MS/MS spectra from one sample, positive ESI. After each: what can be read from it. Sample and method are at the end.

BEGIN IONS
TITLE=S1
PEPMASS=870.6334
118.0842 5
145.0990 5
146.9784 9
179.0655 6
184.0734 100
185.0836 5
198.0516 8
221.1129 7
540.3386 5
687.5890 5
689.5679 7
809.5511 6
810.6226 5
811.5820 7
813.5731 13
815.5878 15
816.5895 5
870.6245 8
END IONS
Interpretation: Tentative composition C52H89NO7P+. This scan alone may not settle the call. Confidence 0.68. Retention time: 646 s.
Peak formulas, by exact mass: 870.6245 precursor; 815.5878 C49H84O7P+; 813.5731 C49H82O7P+; 540.3386 C29H51NO6P+; 198.0516 C5H13NO5P+

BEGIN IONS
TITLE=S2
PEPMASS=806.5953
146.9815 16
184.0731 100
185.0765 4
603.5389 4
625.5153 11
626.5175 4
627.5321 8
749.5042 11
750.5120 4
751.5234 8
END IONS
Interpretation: Tentative composition C45H86NNaO7P+. This ion alone may not settle the call. Confidence 0.67. Retention time: 647 s.
Peak formulas, by exact mass: 146.9815 C2H5NaO4P+

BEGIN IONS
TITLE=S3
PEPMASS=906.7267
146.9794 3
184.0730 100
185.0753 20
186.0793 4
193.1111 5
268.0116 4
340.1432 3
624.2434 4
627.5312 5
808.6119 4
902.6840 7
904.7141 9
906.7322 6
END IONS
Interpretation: Likely formula C54H100NO7P ([M+H]+, ion C54H101NO7P+). Confidence 0.89. Retention time: 647 s.
Peak formulas, by exact mass: 906.7322 precursor; 627.5312 C41H71O4+

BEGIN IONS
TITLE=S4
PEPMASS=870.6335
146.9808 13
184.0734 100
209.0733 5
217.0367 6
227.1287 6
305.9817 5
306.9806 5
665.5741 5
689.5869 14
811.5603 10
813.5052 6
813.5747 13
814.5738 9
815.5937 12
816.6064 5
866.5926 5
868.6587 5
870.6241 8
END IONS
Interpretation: Tentative composition C52H89NO7P+. This scan alone may not settle the call. Confidence 0.72. Retention time: 651 s.
Peak formulas, by exact mass: 816.6064 C52H83NO4P+; 815.5937 C49H84O7P+; 814.5738 C48H81NO7P+; 813.5747 C49H82O7P+; 811.5603 C49H80O7P+; 227.1287 C12H19O4+

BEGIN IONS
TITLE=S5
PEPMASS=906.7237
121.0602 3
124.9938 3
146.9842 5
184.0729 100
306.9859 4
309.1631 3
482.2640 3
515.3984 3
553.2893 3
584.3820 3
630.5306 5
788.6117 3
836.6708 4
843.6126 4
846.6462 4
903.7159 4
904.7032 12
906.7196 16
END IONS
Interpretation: Likely formula C54H100NO7P ([M+H]+, ion C54H101NO7P+). Likely class: Glycerophospholipids. This scan alone may not settle the call. Confidence 0.87. Retention time: 660 s.
Peak formulas, by exact mass: 906.7196 precursor; 146.9842 C4H4O4P+

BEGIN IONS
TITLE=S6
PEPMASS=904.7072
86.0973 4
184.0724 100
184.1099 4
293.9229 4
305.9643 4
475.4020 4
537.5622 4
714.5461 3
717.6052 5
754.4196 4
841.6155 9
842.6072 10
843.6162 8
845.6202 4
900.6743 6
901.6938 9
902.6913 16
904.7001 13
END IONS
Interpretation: Tentatively the lipid PC O-46:6 (C54H98NO7P, [M+H]+). This scan alone may not settle the call. Confidence 0.63. Retention time: 664 s.
Peak formulas, by exact mass: 537.5622 C36H73O2+

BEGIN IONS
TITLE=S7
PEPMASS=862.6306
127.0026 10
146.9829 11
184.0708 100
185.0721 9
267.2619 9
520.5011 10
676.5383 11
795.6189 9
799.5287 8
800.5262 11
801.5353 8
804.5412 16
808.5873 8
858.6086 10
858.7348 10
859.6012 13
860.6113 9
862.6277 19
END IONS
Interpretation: Likely formula C50H88NO8P ([M+H]+, ion C50H89NO8P+). Likely class: Glycerophospholipids. Confidence 0.75. Retention time: 664 s.
Peak formulas, by exact mass: 862.6277 precursor; 808.5873 C46H83NO8P+; 795.6189 C47H88O7P+; 676.5383 C41H75NO4P+; 146.9829 C4H4O4P+; 127.0026 C5H3O4+

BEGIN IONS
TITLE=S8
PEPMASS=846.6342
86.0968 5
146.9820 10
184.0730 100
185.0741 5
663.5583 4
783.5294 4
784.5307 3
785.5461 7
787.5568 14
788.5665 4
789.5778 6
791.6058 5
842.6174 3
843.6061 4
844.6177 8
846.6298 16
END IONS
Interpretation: Tentatively the lipid PC O-42:7 (C50H88NO7P, [M+H]+). This scan alone may not settle the call. Confidence 0.69. Retention time: 667 s.
Peak formulas, by exact mass: 846.6298 precursor; 789.5778 C47H82O7P+; 787.5568 C47H80O7P+; 86.0968 C5H12N+

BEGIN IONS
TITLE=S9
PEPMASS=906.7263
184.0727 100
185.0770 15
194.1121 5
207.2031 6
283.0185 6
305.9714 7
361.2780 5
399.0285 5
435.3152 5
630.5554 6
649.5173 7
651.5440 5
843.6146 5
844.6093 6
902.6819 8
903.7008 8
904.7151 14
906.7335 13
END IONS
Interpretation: Tentatively the lipid PC O-46:5 (C54H100NO7P, [M+H]+). This scan alone may not settle the call. Confidence 0.68. Retention time: 668 s.
Peak formulas, by exact mass: 906.7335 precursor; 651.5440 C40H76O4P+; 649.5173 C36H74O7P+; 630.5554 C37H77NO4P+

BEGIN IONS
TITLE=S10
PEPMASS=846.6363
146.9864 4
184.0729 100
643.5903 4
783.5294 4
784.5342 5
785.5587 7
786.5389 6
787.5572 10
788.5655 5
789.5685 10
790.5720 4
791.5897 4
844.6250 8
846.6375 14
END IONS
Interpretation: Tentatively the lipid PC O-42:7 (C50H88NO7P, [M+H]+). This scan alone may not settle the call. Confidence 0.69. Retention time: 669 s.
Peak formulas, by exact mass: 846.6375 precursor; 787.5572 C47H80O7P+

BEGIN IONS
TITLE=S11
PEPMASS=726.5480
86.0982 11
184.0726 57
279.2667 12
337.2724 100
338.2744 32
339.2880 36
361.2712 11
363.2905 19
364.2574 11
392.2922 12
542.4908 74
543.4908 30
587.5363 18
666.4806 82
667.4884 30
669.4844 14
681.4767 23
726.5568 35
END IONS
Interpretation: Likely formula C41H76NO7P ([M+H]+, ion C41H77NO7P+). This scan alone may not settle the call. Confidence 0.86. Retention time: 671 s.
Peak formulas, by exact mass: 669.4844 C38H70O7P+; 666.4806 C38H69NO6P+; 587.5363 C39H71O3+; 542.4908 C36H64NO2+; 364.2574 C18H39NO4P+; 363.2905 C23H39O3+; 361.2712 C23H37O3+; 339.2880 C21H39O3+; 337.2724 C21H37O3+; 279.2667 C19H35O+

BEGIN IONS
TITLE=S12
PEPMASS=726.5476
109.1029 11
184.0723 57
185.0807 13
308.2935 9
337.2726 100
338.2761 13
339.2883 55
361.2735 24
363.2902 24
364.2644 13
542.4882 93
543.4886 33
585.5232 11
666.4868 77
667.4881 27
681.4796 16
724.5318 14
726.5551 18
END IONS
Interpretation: Ion formula C41H77NO7P+; adduct and structure open. Likely class: Glycerophospholipids. This scan alone may not settle the call. Confidence 0.94. Retention time: 674 s.
Peak formulas, by exact mass: 681.4796 C39H70O7P+; 666.4868 C38H69NO6P+; 585.5232 C39H69O3+; 364.2644 C25H34NO+; 363.2902 C23H39O3+; 361.2735 C23H37O3+; 339.2883 C21H39O3+; 337.2726 C21H37O3+; 308.2935 C20H38NO+; 185.0807 C9H13O4+

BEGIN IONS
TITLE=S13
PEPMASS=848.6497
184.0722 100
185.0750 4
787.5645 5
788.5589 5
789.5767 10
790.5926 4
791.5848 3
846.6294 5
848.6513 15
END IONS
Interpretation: Likely formula C50H90NO7P ([M+H]+, ion C50H91NO7P+). This scan alone may not settle the call. Confidence 0.82. Retention time: 676 s.
Peak formulas, by exact mass: 848.6513 precursor; 789.5767 C47H82O7P+

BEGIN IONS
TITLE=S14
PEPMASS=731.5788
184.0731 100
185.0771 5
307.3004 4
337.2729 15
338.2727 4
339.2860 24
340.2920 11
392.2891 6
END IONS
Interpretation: Tentatively the lipid PE O-36:2 (C41H80NO7P, [M+H]+). The selected precursor is its M+1 isotope peak. Confidence 0.59. Retention time: 677 s.

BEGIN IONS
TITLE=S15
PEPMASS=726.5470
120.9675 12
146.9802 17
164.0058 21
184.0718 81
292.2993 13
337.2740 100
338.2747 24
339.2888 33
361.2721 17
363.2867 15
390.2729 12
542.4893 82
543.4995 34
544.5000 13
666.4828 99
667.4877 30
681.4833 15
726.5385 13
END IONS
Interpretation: Tentative composition C41H77NO7P+. This scan alone may not settle the call. Confidence 0.83. Retention time: 678 s.
Peak formulas, by exact mass: 726.5385 precursor; 681.4833 C39H70O7P+; 666.4828 C38H69NO6P+; 542.4893 C36H64NO2+; 390.2729 C20H41NO4P+; 363.2867 C23H39O3+; 361.2721 C23H37O3+; 339.2888 C21H39O3+; 337.2740 C21H37O3+; 292.2993 C20H38N+; 120.9675 C2H2O4P+

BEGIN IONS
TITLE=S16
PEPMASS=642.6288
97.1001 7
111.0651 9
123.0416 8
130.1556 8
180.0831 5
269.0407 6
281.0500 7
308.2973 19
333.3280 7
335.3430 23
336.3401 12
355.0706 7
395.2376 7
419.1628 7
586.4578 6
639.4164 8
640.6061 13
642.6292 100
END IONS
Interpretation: Fragments with one fitting formula: 111.0651 C4H7N4+, 97.1001 C7H13+. No confident formula. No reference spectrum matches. Retention time: 678 s.

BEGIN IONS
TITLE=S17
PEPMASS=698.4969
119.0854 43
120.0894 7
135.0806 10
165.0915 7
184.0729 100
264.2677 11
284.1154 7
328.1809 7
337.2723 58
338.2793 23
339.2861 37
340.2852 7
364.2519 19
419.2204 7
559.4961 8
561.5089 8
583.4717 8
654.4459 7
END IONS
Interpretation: Fragments with one fitting formula: 119.0854 C9H11+. No confident formula. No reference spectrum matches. Retention time: 678 s.

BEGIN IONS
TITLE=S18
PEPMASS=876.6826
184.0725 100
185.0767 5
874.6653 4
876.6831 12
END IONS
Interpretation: Likely formula C52H94NO7P ([M+H]+, ion C52H95NO7P+). Confidence 0.86. Retention time: 679 s.

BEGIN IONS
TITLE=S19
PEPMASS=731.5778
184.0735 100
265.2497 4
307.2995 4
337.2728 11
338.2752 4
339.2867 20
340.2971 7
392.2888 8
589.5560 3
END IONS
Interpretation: Tentative composition C41H81NO7P+. The selected precursor is its M+1 isotope peak. Confidence 0.76. Retention time: 681 s.

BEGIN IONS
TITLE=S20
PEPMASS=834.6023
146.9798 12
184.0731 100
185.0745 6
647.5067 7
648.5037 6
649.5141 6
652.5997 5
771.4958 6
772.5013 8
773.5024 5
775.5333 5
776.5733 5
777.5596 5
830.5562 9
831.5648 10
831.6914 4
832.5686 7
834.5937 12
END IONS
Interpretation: Likely the lipid PC 40:6 (C48H84NO8P, [M+H]+). Confidence 0.78. Retention time: 690 s.
Peak formulas, by exact mass: 834.5937 precursor; 652.5997 C44H78NO2+; 648.5037 C39H71NO4P+

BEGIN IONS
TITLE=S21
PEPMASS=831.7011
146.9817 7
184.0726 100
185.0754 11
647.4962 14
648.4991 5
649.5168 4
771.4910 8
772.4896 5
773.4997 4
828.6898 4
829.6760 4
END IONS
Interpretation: Likely the lipid PC O-40:1 (C48H96NO7P, [M+H]+). The selected precursor is its M+1 isotope peak. Confidence 0.71. Retention time: 691 s.

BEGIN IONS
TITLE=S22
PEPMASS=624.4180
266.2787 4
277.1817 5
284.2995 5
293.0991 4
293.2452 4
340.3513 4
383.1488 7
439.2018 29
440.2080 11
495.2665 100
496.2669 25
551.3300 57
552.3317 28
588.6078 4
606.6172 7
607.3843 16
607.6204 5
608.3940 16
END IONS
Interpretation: Tentative composition C38H59NO4P+. This ion alone may not settle the call. Confidence 0.57. Retention time: 695 s.
Peak formulas, by exact mass: 607.3843 C38H56O4P+; 551.3300 C34H48O4P+; 495.2665 C30H40O4P+; 439.2018 C26H32O4P+

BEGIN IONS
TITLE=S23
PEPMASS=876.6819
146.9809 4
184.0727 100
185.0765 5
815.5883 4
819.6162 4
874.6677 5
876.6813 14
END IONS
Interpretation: Likely formula C52H94NO7P ([M+H]+, ion C52H95NO7P+). Confidence 0.85. Retention time: 697 s.

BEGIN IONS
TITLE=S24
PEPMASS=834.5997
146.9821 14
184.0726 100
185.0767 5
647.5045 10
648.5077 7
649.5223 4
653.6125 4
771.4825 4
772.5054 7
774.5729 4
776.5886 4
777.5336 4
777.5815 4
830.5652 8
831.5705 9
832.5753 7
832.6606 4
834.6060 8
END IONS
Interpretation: Likely formula C48H84NO8P ([M+H]+, ion C48H85NO8P+). Confidence 0.95. Retention time: 698 s.
Peak formulas, by exact mass: 834.6060 precursor; 777.5815 C46H82O7P+; 776.5886 C46H83NO6P+; 649.5223 C43H69O4+; 648.5077 C39H71NO4P+; 647.5045 C36H72O7P+

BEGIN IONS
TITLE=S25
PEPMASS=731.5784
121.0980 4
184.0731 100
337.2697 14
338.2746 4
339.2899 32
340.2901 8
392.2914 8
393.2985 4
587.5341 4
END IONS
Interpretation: Tentative composition C41H81NO7P+. Likely class: Glycerophospholipids. The selected precursor is its M+1 isotope peak. Confidence 0.87. Retention time: 699 s.

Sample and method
Species: Homo sapiens
Mass spectrometer: maXis
Extract: ethyl acetate and methanol
Material: sputum
Clinical group: cystic fibrosis
Method: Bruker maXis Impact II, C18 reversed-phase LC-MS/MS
Dataset: Longitudinal CF Sputum Samples
